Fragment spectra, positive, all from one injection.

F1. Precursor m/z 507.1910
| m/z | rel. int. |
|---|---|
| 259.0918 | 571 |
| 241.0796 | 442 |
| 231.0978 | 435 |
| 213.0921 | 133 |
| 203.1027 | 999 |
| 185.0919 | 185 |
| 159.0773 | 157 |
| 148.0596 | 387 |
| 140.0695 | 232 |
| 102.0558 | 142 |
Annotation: Likely formula C19H30N4O12 ([M+H]+, ion C19H31N4O12+). It comes off at 1.4 min.
Peaks:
- 102.0558: C4H8NO2+
- 140.0695: C5H8N4O+•
- 159.0773: C6H11N2O3+
- 185.0919: C8H13N2O3+
- 203.1027: C8H15N2O4+
- 213.0921: C14H13O2+
- 231.0978: C9H15N2O5+
- 259.0918: C10H15N2O6+
Structure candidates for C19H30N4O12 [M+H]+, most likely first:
- 0.13 CC(O)C(N)C(=O)NC(CCC(=O)O)C(=O)NC(CCC(=O)O)C(=O)NC(CCC(=O)O)C(=O)O (in silico)
- 0.87 not listed

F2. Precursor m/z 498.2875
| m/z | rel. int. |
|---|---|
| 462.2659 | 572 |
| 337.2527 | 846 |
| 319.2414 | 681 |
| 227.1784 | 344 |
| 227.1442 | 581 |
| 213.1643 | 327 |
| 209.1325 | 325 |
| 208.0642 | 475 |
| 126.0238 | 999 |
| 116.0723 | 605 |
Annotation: The ion is C26H44NO6S+. Class: Steroids and steroid derivatives. It comes off at 7.3 min.
Peaks:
- 208.0642: C7H14NO4S+
- 209.1325: C16H17+
- 213.1643: C16H21+
- 227.1442: C16H19O+
- 319.2414: C24H31+
- 337.2527: C24H33O+
- 462.2659: C26H40NO4S+ (2 H2O lost)

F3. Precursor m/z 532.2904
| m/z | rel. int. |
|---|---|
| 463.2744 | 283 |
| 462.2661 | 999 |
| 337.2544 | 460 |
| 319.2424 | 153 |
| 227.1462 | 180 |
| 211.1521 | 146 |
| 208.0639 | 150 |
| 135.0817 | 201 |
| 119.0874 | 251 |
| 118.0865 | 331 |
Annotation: Fragments with one fitting formula: 118.0865 C5H12NO2+. It comes off at 7.6 min.

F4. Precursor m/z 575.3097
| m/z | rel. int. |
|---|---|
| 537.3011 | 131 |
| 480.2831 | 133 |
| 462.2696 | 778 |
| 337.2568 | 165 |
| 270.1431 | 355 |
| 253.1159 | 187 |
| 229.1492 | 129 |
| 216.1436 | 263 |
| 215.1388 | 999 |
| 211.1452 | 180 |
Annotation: No confident match or formula. It comes off at 8.3 min.

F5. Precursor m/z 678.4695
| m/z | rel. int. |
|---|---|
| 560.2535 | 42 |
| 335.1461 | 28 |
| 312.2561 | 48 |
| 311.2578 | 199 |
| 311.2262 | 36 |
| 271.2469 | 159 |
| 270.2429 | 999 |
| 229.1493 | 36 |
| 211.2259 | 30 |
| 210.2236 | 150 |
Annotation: Ion formula probably C35H69NO9P+. It comes off at 8.7 min.
Peaks:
- 270.2429: C16H32NO2+
- 311.2578: C19H35O3+

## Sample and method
Source: Cutibacterium acnes
Instrument: maXis
Material: culture supernatant XAD16 extract
Medium: BHI liquid medium
Method: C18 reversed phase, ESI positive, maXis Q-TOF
Strain: KPA171202
Treatment: monoculture
Setting: anaerobic culture
Study: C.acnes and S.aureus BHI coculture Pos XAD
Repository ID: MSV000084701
